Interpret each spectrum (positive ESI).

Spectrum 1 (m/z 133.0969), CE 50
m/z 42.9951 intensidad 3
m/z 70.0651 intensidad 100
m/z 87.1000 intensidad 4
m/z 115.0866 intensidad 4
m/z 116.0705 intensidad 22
[M+H]+ of C5H12N2O2, probably Ornithine, NCCCC(N)C(=O)O. Class: Carboxylic acids and derivatives. It comes off at 13.6 min.
Candidates for C5H12N2O2 [M+H]+, with the chance of each: 0.83 Ornithine, NCCCC(N)C(=O)O; 0.17 none of these
Peak assignments: m/z 70.0651 C4H8N+ (loss of CH5NO2); m/z 116.0705 C5H10NO2+ (loss of NH3)

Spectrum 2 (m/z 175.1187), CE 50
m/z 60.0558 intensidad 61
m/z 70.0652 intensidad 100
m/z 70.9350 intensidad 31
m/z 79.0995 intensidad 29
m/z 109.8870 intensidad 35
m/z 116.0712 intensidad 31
[M+H]+ of C6H14N4O2, probably Arginine, NC(N)=NCCCC(N)C(=O)O. It comes off at 13.6 min.
Candidates for C6H14N4O2 [M+H]+, with the chance of each: 0.85 Arginine, NC(N)=NCCCC(N)C(=O)O; 0.15 none of these
Peak assignments: m/z 70.0652 C4H8N+; m/z 116.0712 C5H10NO2+ from *CCCC(N)C(=O)O

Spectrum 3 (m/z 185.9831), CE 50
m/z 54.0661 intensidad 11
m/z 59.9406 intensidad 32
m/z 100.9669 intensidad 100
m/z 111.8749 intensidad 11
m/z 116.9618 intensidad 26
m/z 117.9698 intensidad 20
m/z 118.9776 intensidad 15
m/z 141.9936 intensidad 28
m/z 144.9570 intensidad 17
Likely inorganic or metal-containing ion. It comes off at 13.6 min.

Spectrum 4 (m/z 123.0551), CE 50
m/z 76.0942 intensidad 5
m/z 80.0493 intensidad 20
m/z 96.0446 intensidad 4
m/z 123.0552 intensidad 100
Tentatively Nicotinamide, NC(=O)c1cccnc1 (C6H6N2O, [M+H]+). It comes off at 13.6 min.
Candidates for C6H6N2O [M+H]+, with the chance of each: 0.51 Nicotinamide, NC(=O)c1cccnc1; 0.13 Isonicotinamide, NC(=O)c1ccncc1; 0.36 none of these
Peak assignments: m/z 80.0493 C5H6N+ (loss of HNCO); m/z 96.0446 C5H6NO+ (loss of HCN); m/z 123.0552 C6H7N2O+ precursor

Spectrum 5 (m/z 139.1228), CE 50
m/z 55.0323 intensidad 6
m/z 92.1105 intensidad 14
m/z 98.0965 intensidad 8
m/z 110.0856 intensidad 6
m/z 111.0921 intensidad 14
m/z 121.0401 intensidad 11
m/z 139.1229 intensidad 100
Composition C8H15N2+; not identified further. It comes off at 13.6 min.

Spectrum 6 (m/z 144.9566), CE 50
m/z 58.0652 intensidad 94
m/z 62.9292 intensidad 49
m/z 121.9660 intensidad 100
Likely inorganic or metal-containing ion. The spectrum may be mixed. It comes off at 13.6 min.

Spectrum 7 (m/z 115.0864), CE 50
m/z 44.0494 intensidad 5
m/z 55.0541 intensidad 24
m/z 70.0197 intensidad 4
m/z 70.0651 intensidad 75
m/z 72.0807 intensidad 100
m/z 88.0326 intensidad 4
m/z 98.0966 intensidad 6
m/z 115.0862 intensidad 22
C5H11N2O+; most likely C5H10N2O as [M+H]+. No structure assigned. The spectrum may be mixed. It comes off at 13.6 min.
Peak assignments: m/z 44.0494 C2H6N+ (loss of C3H5NO); m/z 55.0541 C4H7+ (loss of CH4N2O); m/z 70.0651 C4H8N+ (loss of CH3NO); m/z 72.0807 C4H10N+ (loss of HNCO); m/z 115.0862 C5H11N2O+ precursor

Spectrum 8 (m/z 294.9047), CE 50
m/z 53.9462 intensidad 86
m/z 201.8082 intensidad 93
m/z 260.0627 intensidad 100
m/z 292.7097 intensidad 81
Likely inorganic or metal-containing ion. It comes off at 13.6 min.

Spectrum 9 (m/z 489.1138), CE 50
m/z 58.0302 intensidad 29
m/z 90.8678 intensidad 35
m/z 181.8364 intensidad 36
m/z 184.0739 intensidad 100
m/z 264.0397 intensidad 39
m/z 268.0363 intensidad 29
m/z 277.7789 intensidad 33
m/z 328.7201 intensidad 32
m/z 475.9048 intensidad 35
Composition C14H27N4O11P2+; not identified further. It comes off at 13.6 min.

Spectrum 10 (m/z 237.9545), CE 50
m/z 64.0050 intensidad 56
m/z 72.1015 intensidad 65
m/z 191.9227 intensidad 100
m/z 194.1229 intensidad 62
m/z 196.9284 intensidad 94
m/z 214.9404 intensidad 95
Likely inorganic or metal-containing ion. This scan alone may not settle the call. It comes off at 13.6 min.

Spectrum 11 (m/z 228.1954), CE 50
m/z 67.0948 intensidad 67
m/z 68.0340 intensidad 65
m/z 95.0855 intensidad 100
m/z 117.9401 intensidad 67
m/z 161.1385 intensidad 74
Composition C13H26NO2+; not identified further. Some main peaks are unassigned, so the spectrum may be mixed. It comes off at 13.7 min.

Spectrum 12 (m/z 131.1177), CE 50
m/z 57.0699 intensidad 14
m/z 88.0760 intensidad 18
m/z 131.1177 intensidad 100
C6H15N2O+; most likely C6H14N2O as [M+H]+. No structure assigned. It comes off at 13.7 min.
Peak assignments: m/z 57.0699 C4H9+ (loss of C2H6N2O); m/z 88.0760 C4H10NO+ (loss of C2H5N); m/z 131.1177 C6H15N2O+ precursor

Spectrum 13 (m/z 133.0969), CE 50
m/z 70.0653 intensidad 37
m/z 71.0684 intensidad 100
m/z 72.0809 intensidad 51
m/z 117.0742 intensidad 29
C5H13N2O2+; most likely C5H12N2O2 as [M+H]+. No structure assigned. Some main peaks are unassigned, so the spectrum may be mixed. It comes off at 13.7 min.

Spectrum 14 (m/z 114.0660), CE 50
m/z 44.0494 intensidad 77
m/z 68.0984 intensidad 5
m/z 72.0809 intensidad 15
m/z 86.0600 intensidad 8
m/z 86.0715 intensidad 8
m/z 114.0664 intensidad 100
[M+H]+ of C4H7N3O, probably Creatinine, CN1CC(=O)NC1=N. Class: Carboxylic acids and derivatives. It comes off at 13.7 min.
Candidates for C4H7N3O [M+H]+, with the chance of each: 0.87 Creatinine, CN1CC(=O)NC1=N; 0.13 none of these
Peak assignments: m/z 44.0494 C2H6N+ (loss of C2H2N2O); m/z 86.0715 C3H8N3+ (loss of CO); m/z 114.0664 C4H8N3O+ precursor

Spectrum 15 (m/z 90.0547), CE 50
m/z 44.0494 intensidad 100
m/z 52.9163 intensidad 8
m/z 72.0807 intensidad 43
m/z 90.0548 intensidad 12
C3H8NO2+; most likely C3H7NO2 as [M+H]+. No structure assigned. It comes off at 13.7 min.
Candidates for C3H7NO2 [M+H]+, with the chance of each: 0.14 beta-Alanine, NCCC(=O)O; 0.03 Alanine, CC(N)C(=O)O; 0.83 none of these
Peak assignments: m/z 44.0494 C2H6N+ (loss of CH2O2); m/z 90.0548 C3H8NO2+ precursor

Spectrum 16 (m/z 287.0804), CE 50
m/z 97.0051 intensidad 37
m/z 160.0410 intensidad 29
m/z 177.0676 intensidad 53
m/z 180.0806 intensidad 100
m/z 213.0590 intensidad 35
Best ion formula, uncertain: C9H21O6P2+. This scan alone may not settle the call. Some main peaks are unassigned, so the spectrum may be mixed. The spectrum may be mixed. It comes off at 13.7 min.

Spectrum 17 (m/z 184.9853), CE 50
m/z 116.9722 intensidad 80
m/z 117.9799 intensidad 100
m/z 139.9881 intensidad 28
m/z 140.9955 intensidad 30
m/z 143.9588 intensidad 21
Likely inorganic or metal-containing ion. It comes off at 13.7 min.

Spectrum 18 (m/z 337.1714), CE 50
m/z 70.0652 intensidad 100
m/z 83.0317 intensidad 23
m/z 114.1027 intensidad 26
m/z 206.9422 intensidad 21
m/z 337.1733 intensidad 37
C12H25N4O7+; most likely C12H24N4O7 as [M+H]+. No structure assigned. This scan alone may not settle the call. It comes off at 13.7 min.
Peak assignments: m/z 70.0652 C4H8N+; m/z 114.1027 C5H12N3+; m/z 337.1733 C12H25N4O7+ precursor

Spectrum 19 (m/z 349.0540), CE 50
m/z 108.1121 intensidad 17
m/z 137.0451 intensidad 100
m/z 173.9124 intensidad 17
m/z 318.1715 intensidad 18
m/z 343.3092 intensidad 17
Tentatively Inosine-5'-monophosphate, O=c1nc[nH]c2c1ncn2C1OC(COP(=O)(O)O)C(O)C1O or a related isomer (C10H13N4O8P, [M+H]+). It comes off at 13.7 min.
Candidates for C10H13N4O8P [M+H]+, with the chance of each: 0.43 Inosine-5'-monophosphate, O=c1nc[nH]c2c1ncn2C1OC(COP(=O)(O)O)C(O)C1O; 0.57 none of these

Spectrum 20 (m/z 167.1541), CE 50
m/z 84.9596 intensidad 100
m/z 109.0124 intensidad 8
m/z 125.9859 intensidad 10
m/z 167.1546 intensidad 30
Best ion formula, uncertain: C10H19N2+. Some main peaks are unassigned, so the spectrum may be mixed. The spectrum may be mixed. It comes off at 13.7 min.

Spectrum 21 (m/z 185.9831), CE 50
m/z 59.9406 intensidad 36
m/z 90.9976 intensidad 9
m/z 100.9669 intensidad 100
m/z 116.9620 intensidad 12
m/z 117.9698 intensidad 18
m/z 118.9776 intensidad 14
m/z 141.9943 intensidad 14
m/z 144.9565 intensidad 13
Likely inorganic or metal-containing ion. It comes off at 13.7 min.

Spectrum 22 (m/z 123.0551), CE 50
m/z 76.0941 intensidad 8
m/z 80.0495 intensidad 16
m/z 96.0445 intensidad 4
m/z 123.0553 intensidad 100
C6H7N2O+; most likely C6H6N2O as [M+H]+. No structure assigned. It comes off at 13.7 min.
Candidates for C6H6N2O [M+H]+, with the chance of each: 0.49 Nicotinamide, NC(=O)c1cccnc1; 0.15 Isonicotinamide, NC(=O)c1ccncc1; 0.03 CC1=NNC(=O)C12C=C2 (in silico); 0.33 none of these
Peak assignments: m/z 80.0495 C5H6N+ (loss of HNCO); m/z 96.0445 C5H6NO+ (loss of HCN); m/z 123.0553 C6H7N2O+ precursor

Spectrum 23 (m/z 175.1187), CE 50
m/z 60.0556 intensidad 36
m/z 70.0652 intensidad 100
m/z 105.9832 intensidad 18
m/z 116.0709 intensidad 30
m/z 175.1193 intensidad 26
Tentatively Arginine, NC(N)=NCCCC(N)C(=O)O or a related isomer (C6H14N4O2, [M+H]+). Class: Carboxylic acids and derivatives. It comes off at 13.7 min.
Candidates for C6H14N4O2 [M+H]+, with the chance of each: 0.43 Arginine, NC(N)=NCCCC(N)C(=O)O; 0.57 none of these
Peak assignments: m/z 70.0652 C4H8N+; m/z 116.0709 C5H10NO2+ (loss of CH5N3); m/z 175.1193 C6H15N4O2+ precursor

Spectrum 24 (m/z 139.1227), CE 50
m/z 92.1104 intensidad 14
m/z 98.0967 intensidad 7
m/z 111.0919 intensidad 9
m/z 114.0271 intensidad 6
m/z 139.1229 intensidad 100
Composition C8H15N2+; not identified further. It comes off at 13.7 min.

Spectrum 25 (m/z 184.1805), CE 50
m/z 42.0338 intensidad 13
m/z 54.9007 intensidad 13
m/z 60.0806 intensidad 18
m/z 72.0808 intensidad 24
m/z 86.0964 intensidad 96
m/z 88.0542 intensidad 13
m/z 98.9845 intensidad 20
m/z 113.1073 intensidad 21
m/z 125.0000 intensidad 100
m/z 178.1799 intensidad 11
Best ion formula, uncertain: C10H22N3+. The spectrum may be mixed. It comes off at 13.7 min.
Peak assignments: m/z 42.0338 C2H4N+; m/z 60.0806 C3H10N+; m/z 72.0808 C4H10N+; m/z 86.0964 C5H12N+ (loss of C5H10N2); m/z 113.1073 C6H13N2+ (loss of C4H9N)

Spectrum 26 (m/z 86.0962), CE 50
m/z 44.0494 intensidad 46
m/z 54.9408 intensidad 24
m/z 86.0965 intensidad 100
Composition C5H12N+; not identified further. This scan alone may not settle the call. It comes off at 13.7 min.
Peak assignments: m/z 44.0494 C2H6N+ (loss of C3H6); m/z 86.0965 C5H12N+ precursor

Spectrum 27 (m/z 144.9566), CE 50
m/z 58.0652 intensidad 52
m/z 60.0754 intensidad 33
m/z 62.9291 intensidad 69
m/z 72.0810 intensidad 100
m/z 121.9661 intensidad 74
Likely inorganic or metal-containing ion. This scan alone may not settle the call. The spectrum may be mixed. It comes off at 13.7 min.

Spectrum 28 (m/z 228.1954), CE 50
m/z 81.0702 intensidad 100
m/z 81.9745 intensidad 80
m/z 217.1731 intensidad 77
Composition C13H26NO2+; not identified further. It comes off at 13.7 min.

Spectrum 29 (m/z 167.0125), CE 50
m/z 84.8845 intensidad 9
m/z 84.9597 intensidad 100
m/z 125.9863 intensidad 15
Likely calcium adduct ion: CaC5H7N2O2+. This scan alone may not settle the call. It comes off at 13.7 min.

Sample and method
Organism or sample type: Homo sapiens (uninfected)
Acquired on: Thermo Orbitrap Exploris 240
Run details: treatment: vehicle (DMSO); health: uninfected; time: 8 h; material: red blood cells; chromatography: HILIC; Atlantis Premier BEH Z-HILIC (100 x 2.1mm, 1.7um)
Dataset: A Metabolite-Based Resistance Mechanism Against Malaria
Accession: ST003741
